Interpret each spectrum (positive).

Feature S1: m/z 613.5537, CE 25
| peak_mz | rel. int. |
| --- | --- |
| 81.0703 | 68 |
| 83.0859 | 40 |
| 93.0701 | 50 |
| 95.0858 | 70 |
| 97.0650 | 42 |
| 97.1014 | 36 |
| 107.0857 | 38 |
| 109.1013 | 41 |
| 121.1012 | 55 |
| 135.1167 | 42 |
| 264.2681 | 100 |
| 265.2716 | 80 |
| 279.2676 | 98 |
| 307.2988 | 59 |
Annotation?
Composition C41H73O3+; not identified further. This ion alone may not settle the call. Retention time: 12.1 min.
Peak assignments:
- 307.2988: C21H39O+
- 279.2676: C19H35O+
- 135.1167: C10H15+
- 121.1012: C9H13+
- 109.1013: C8H13+
- 107.0857: C8H11+
- 97.1014: C7H13+
- 97.0650: C6H9O+
- 95.0858: C7H11+
- 93.0701: C7H9+
- 83.0859: C6H11+
- 81.0703: C6H9+

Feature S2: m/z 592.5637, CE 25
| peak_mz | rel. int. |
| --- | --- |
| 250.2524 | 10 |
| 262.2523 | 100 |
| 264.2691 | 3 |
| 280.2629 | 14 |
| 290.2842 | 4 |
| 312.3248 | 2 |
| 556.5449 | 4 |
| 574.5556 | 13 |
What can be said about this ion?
Likely the lipid Cer 38:2;O2 (C38H73NO3, [M+H]+). Retention time: 12.1 min.
Peak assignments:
- 574.5556: C38H72NO2+ (H2O lost)
- 280.2629: C18H34NO+
- 262.2523: C18H32N+
- 250.2524: C17H32N+

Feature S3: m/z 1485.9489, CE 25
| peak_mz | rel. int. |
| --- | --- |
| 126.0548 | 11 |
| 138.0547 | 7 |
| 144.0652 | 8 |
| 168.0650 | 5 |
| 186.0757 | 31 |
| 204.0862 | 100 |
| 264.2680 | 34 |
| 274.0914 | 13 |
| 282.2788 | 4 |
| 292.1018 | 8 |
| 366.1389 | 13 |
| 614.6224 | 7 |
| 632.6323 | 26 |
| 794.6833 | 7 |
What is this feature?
Tentatively GM2 d18:1/24:0, CCCCCCCCCCCCCC=CC(O)C(COC1OC(CO)C(OC2OC(CO)C(OC3OC(CO)C(O)C(O)C3NC(C)=O)C(OC3(C(=O)O)CC(O)C(NC(C)=O)C(C(O)C(O)CO)O3)C2O)C(O)C1O)NC(=O)CCCCCCCCCCCCCCCCCCCCCCC or a related isomer (C73H133N3O26, [M+NH4]+). Retention time: 12.1 min.
Candidates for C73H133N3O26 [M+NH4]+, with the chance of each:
- GM2 d18:1/24:0, CCCCCCCCCCCCCC=CC(O)C(COC1OC(CO)C(OC2OC(CO)C(OC3OC(CO)C(O)C(O)C3NC(C)=O)C(OC3(C(=O)O)CC(O)C(NC(C)=O)C(C(O)C(O)CO)O3)C2O)C(O)C1O)NC(=O)CCCCCCCCCCCCCCCCCCCCCCC (0.15)
- something else (0.85)
Peak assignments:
- 366.1389: C14H24NO10+
- 282.2788: C18H36NO+
- 274.0914: C11H16NO7+
- 264.2680: C18H34N+
- 204.0862: C8H14NO5+
- 186.0757: C8H12NO4+
- 168.0650: C8H10NO3+
- 144.0652: C6H10NO3+
- 138.0547: C7H8NO2+
- 126.0548: C6H8NO2+

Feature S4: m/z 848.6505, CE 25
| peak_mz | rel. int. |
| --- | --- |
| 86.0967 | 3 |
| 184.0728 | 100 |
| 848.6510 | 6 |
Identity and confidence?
C50H91NO7P+; most likely C50H90NO7P as [M+H]+. No structure assigned. Retention time: 12.1 min.
Peak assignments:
- 848.6510: C50H91NO7P+ precursor
- 184.0728: C5H15NO4P+

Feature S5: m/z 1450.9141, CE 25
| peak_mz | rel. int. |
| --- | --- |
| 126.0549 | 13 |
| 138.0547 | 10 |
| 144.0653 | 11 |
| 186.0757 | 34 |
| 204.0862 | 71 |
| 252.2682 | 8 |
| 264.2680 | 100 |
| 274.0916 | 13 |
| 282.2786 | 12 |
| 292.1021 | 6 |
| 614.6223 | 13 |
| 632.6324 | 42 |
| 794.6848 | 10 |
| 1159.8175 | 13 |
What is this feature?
Small ions: 144.0653 C6H10NO3+, 138.0547 C7H8NO2+, 126.0549 C6H8NO2+. Retention time: 12.1 min.

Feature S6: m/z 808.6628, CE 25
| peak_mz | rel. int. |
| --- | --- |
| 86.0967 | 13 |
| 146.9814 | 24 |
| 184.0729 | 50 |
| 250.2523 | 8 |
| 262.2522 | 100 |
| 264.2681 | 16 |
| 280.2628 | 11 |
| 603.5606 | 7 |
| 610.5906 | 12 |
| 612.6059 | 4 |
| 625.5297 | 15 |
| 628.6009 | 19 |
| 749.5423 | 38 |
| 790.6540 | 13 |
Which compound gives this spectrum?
Precursor loses H2O to 790.6540, C6H12O6 to 628.6009. Small ions: 86.0967 C5H12N+. Retention time: 12.1 min.

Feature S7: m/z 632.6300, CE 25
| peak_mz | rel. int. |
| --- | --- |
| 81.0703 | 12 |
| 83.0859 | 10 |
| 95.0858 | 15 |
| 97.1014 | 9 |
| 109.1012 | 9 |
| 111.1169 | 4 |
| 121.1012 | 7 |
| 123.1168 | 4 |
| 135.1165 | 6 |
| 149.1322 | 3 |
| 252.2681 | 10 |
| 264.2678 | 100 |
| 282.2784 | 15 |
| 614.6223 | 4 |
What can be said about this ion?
C42H82NO2+; most likely C42H83NO3 as [M+H-H2O]+. No structure assigned. Class: Sphingolipids. The spectrum may be mixed. Retention time: 12.1 min.
Peak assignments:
- 614.6223: C42H80NO+ (H2O lost)
- 282.2784: C18H36NO+
- 264.2678: C18H34N+
- 252.2681: C17H34N+
- 135.1165: C10H15+
- 121.1012: C9H13+
- 111.1169: C8H15+
- 109.1012: C8H13+
- 97.1014: C7H13+
- 95.0858: C7H11+
- 83.0859: C6H11+
- 81.0703: C6H9+

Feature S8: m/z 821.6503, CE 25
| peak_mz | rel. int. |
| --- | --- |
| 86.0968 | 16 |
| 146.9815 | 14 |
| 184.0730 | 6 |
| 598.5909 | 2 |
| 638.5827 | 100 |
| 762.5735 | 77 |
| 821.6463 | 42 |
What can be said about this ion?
Composition C46H91N2NaO6P+; not identified further. Retention time: 12.1 min.

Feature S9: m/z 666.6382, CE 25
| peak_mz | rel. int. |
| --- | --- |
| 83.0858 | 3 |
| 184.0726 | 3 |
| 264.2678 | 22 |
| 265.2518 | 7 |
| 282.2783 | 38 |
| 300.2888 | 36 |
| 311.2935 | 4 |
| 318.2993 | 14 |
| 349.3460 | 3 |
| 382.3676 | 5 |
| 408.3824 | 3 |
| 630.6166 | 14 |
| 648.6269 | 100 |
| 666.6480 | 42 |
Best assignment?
Composition C42H84NO4+; not identified further. Retention time: 12.1 min.

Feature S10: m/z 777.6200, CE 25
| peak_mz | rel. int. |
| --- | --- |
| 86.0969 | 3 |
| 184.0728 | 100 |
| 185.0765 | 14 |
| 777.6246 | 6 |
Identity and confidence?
Likely the lipid PC 35:0 (C43H86NO8P, [M+H]+). The selected precursor is its M+1 isotope peak. Retention time: 12.2 min.

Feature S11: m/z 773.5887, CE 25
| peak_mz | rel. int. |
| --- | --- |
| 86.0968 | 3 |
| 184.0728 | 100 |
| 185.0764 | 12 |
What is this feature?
Tentative composition C43H83NO8P+. The spectrum may be mixed. Retention time: 12.2 min.

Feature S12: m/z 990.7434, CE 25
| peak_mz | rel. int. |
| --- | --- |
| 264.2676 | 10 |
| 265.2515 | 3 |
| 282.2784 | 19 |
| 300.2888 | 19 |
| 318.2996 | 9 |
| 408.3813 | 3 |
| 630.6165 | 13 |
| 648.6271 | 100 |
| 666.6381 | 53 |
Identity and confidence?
Tentative composition C54H104NO14+. Retention time: 12.2 min.

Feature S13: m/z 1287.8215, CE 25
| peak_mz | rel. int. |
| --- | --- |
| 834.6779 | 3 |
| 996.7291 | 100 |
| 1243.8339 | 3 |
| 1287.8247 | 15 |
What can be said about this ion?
Tentative composition C65H120N2NaO21+. Retention time: 12.2 min.

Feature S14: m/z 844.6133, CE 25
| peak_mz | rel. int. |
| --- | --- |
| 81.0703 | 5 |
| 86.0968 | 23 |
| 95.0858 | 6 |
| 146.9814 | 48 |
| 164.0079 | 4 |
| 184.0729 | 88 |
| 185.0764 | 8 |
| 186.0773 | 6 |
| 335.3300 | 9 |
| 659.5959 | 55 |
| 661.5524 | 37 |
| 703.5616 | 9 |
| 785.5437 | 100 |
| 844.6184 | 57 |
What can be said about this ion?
Precursor loses C3H9N to 785.5437. Small ions: 95.0858 C7H11+, 86.0968 C5H12N+, 81.0703 C6H9+. Retention time: 12.2 min.

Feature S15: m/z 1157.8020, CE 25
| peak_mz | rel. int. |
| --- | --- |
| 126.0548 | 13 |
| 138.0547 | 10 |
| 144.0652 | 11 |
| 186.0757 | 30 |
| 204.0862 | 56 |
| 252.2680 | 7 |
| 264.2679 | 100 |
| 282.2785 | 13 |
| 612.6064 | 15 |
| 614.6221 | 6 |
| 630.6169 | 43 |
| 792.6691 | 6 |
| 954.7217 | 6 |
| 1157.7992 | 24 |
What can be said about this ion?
Tentative composition C62H113N2O17+. This ion alone may not settle the call. Retention time: 12.2 min.
Peak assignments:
- 1157.7992: C62H113N2O17+ precursor
- 282.2785: C18H36NO+
- 264.2679: C18H34N+
- 252.2680: C17H34N+
- 204.0862: C8H14NO5+
- 186.0757: C8H12NO4+
- 144.0652: C6H10NO3+
- 138.0547: C7H8NO2+
- 126.0548: C6H8NO2+

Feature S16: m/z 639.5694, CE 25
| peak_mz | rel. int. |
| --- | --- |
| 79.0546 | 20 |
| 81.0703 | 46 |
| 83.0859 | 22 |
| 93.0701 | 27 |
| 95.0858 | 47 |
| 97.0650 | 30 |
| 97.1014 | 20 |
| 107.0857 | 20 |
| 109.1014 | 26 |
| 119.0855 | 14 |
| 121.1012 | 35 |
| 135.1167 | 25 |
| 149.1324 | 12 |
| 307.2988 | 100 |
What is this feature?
Tentative composition C43H75O3+. Retention time: 12.3 min.
Peak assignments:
- 307.2988: C21H39O+
- 149.1324: C11H17+
- 135.1167: C10H15+
- 121.1012: C9H13+
- 119.0855: C9H11+
- 109.1014: C8H13+
- 107.0857: C8H11+
- 97.1014: C7H13+
- 97.0650: C6H9O+
- 95.0858: C7H11+
- 93.0701: C7H9+
- 83.0859: C6H11+
- 81.0703: C6H9+
- 79.0546: C6H7+

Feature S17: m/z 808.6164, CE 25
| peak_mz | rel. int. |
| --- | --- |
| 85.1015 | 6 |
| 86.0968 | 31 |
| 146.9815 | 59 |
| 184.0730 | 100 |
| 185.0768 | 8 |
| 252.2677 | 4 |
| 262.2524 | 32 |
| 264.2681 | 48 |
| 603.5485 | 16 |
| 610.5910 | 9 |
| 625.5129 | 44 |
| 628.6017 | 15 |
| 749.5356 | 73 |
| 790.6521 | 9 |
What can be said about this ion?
Tentative composition C45H88NNaO7P+. This ion alone may not settle the call. The spectrum may be mixed. Retention time: 12.3 min.
Peak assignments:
- 264.2681: C18H34N+
- 262.2524: C18H32N+
- 252.2677: C17H34N+
- 146.9815: C2H5NaO4P+
- 86.0968: C5H12N+
- 85.1015: C6H13+

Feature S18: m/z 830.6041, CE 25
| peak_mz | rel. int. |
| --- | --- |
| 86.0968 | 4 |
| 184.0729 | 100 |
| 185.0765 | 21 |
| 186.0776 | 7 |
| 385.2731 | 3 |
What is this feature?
Tentative composition C49H85NO7P+. The spectrum may be mixed. Retention time: 12.3 min.
Peak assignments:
- 184.0729: C5H15NO4P+

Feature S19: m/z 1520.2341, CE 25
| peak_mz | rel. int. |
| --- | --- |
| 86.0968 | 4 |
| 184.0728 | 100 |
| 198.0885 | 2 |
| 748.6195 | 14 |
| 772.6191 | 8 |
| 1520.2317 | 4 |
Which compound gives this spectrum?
Likely the lipid PC O-35:1 (C43H86NO7P, [2M+H]+). This ion alone may not settle the call. Retention time: 12.3 min.
Peak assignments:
- 1520.2317: C86H173N2O14P2+ precursor
- 184.0728: C5H15NO4P+

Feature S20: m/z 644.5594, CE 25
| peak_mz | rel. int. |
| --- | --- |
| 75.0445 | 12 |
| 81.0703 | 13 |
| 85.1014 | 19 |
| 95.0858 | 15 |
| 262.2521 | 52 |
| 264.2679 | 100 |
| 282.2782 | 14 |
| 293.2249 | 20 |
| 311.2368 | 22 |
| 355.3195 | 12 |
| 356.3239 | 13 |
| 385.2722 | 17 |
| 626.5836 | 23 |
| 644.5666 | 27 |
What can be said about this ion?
Tentative composition C41H74NO4+. Retention time: 12.3 min.
Peak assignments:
- 644.5666: C41H74NO4+ precursor
- 311.2368: C22H31O+
- 264.2679: C18H34N+
- 262.2521: C18H32N+
- 95.0858: C7H11+
- 85.1014: C6H13+
- 81.0703: C6H9+
- 75.0445: C3H7O2+

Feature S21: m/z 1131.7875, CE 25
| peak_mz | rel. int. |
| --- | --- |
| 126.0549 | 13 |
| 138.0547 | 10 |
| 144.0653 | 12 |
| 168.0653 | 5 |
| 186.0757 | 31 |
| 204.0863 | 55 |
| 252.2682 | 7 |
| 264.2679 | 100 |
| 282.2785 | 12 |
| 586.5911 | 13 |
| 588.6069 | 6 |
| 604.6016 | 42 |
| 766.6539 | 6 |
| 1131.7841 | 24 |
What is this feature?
Small ions: 168.0653 C8H10NO3+, 144.0653 C6H10NO3+, 138.0547 C7H8NO2+, 126.0549 C6H8NO2+. Retention time: 12.3 min.

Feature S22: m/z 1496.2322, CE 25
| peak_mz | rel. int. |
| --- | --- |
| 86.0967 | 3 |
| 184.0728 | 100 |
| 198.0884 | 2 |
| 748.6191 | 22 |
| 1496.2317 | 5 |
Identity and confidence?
Likely the lipid PC O-34:0 (C42H86NO7P, [2M+H]+). This ion alone may not settle the call. Retention time: 12.3 min.
Peak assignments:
- 1496.2317: C84H173N2O14P2+ precursor
- 184.0728: C5H15NO4P+

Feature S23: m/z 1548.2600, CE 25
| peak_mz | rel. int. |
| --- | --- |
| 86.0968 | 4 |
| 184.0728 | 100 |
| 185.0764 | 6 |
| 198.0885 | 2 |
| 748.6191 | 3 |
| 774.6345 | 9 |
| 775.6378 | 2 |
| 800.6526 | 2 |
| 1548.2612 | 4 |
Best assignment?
Lipid PC O-36:1 (C44H88NO7P, [2M+H]+); chains and positions are not fixed. This ion alone may not settle the call. Retention time: 12.3 min.
Peak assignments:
- 1548.2612: C88H177N2O14P2+ precursor
- 184.0728: C5H15NO4P+

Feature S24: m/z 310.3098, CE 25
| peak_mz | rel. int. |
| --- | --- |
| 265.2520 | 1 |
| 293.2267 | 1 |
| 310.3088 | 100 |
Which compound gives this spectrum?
Tentative composition C20H40NO+. May be an in-source fragment. Retention time: 12.3 min.
Peak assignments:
- 310.3088: C20H40NO+ precursor
- 265.2520: C18H33O+ (C2H7N lost)

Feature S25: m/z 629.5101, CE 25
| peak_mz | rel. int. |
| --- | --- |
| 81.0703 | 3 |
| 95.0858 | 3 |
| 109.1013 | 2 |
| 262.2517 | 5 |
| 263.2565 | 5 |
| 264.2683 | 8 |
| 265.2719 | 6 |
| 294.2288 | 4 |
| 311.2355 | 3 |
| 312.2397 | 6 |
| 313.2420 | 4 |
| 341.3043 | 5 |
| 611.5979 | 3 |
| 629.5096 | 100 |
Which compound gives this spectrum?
Small ions: 109.1013 C8H13+, 95.0858 C7H11+, 81.0703 C6H9+. Retention time: 12.3 min.

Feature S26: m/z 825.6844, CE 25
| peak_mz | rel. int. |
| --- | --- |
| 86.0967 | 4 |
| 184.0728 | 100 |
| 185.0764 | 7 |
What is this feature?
A weak lead: SM 43:3;O2, C48H93N2O6P, [M+H]+. The spectrum may be mixed. Retention time: 12.4 min.
Peak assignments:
- 184.0728: C5H15NO4P+

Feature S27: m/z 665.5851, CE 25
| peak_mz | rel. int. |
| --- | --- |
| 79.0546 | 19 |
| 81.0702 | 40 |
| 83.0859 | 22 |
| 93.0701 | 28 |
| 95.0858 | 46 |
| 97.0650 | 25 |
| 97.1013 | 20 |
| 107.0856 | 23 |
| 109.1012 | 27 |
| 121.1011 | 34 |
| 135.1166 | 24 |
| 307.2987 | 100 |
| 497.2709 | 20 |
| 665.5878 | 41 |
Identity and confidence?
Small ions: 135.1166 C10H15+, 121.1011 C9H13+, 109.1012 C8H13+, 107.0856 C8H11+, 97.1013 C7H13+, 97.0650 C6H9O+, 95.0858 C7H11+, 93.0701 C7H9+, 83.0859 C6H11+, 81.0702 C6H9+, 79.0546 C6H7+. Retention time: 12.4 min.

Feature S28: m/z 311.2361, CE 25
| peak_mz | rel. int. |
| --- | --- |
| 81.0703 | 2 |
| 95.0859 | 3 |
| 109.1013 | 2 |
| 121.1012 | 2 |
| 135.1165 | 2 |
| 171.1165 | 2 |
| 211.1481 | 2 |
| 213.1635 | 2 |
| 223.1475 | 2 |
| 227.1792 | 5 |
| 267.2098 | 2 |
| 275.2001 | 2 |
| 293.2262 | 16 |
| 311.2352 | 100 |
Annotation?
Precursor loses H2O to 293.2262. Small ions: 171.1165 C13H15+, 135.1165 C10H15+, 121.1012 C9H13+, 109.1013 C8H13+, 95.0859 C7H11+, 81.0703 C6H9+. Retention time: 12.4 min.

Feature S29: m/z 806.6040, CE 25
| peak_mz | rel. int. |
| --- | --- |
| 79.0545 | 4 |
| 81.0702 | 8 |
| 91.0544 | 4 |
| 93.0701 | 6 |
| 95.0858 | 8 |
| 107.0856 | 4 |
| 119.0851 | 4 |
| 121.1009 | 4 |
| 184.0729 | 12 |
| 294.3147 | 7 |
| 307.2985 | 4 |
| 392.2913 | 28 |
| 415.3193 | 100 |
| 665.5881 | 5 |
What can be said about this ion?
Composition C47H85NO7P+; not identified further. Retention time: 12.4 min.

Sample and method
Source: Homo sapiens
Acquired on: ABI Sciex 6600 TripleTOF
Material: Cultured cells
Genotype: circLARP2 knockout
Strain: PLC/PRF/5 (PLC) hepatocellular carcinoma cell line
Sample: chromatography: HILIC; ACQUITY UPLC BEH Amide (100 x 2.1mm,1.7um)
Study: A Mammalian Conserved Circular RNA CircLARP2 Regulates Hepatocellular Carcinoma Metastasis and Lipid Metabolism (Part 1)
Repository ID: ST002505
